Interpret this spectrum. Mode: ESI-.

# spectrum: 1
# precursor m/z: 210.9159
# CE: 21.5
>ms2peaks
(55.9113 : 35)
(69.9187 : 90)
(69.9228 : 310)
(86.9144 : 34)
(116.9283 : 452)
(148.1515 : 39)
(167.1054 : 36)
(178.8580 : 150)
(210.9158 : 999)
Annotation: Reads as inorganic or metal-containing ion. Estimated probability 0.80. It comes off at 1199 s.

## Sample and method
Species: Solanum lycopersicum
Mass spectrometer: Thermo Q Exactive Plus Orbitrap
Preparation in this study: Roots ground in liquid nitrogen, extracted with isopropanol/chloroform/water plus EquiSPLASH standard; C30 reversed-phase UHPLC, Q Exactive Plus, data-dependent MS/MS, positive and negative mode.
This injection: extract: isopropanol/chloroform/methanol lipid extraction; strain: Moneymaker; material: roots; method: C30 reversed phase, negative mode; treatment: control (no waterlogging)
Data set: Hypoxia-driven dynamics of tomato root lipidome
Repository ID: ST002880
